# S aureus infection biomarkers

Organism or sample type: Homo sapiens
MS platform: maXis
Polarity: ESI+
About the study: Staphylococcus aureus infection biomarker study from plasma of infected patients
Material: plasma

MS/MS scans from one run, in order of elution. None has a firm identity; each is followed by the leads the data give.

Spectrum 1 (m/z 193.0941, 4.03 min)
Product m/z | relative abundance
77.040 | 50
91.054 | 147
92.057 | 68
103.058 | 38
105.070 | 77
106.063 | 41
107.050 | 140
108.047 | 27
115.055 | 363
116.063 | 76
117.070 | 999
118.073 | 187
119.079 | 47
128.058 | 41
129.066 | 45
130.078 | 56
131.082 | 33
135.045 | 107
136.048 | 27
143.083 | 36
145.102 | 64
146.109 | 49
Fragments with one fitting formula: 145.102 C11H13+.

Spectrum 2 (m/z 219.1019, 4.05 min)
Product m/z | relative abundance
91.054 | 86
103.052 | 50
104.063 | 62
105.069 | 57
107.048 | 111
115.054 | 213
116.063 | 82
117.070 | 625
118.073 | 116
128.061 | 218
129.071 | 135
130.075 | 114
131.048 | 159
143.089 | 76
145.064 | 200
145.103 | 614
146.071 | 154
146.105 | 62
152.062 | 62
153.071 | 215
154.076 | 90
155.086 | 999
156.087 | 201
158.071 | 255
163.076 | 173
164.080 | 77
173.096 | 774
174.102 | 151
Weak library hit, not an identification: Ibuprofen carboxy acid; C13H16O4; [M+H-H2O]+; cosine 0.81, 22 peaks. Formula candidates: C13H15O3+, score 0.84. If C13H15O3+: main product ions: 173.096 C12H13O+, 163.076 C10H11O2+, 155.086 C12H11+, 153.071 C12H9+, 145.064 C10H9O+, 131.048 C9H7O+, 117.070 C9H9+, 115.054 C9H7+, 91.054 C7H7+. Mass differences fit CH2O2 to 173.096, CH2O2 + H2O to 155.086, C2H2O3 to 145.103.

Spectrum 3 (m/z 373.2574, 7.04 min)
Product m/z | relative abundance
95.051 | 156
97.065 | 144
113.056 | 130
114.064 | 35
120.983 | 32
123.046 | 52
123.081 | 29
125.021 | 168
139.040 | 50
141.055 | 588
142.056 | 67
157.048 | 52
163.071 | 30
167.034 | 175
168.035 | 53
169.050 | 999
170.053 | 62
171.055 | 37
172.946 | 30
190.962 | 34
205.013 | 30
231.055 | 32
Fragments with one fitting formula: 141.055 C7H9O3+, 97.065 C6H9O+.

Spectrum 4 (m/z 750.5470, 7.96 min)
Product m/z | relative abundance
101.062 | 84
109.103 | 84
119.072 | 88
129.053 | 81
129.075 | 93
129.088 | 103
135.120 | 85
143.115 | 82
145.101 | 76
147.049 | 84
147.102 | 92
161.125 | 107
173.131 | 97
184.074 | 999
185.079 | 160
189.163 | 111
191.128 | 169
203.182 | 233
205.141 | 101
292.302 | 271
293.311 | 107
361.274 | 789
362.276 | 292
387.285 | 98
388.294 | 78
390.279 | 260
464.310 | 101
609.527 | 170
Ion formula C43H77NO7P+; adduct and structure open. Likely class: Glycerophospholipids. This scan alone may not settle the call. Estimated probability 0.91.
Peak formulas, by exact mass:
- m/z 145.101 C11H13+
- m/z 147.102 C7H15O3+
- m/z 184.074 C5H15NO4P+
- m/z 191.128 C9H19O4+
- m/z 361.274 C23H37O3+
- m/z 390.279 C27H36NO+
- m/z 609.527 C41H69O3+

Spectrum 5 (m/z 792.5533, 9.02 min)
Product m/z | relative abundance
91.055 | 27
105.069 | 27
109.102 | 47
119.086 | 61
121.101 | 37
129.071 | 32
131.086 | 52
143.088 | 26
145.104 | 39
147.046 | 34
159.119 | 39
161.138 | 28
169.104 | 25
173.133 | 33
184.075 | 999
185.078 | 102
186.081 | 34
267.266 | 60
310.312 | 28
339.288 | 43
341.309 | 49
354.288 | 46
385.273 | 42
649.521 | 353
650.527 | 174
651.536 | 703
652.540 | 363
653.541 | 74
Ion formula C45H79NO8P+; adduct and structure open.

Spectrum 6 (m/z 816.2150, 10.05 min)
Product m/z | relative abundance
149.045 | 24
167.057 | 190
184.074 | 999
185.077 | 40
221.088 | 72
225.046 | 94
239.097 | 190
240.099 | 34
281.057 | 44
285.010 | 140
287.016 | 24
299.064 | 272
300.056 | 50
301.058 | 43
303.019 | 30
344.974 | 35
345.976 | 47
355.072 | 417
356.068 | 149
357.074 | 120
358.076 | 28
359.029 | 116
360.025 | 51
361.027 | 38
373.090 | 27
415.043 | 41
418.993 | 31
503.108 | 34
Reads as siloxane background ion. Estimated probability 0.95.
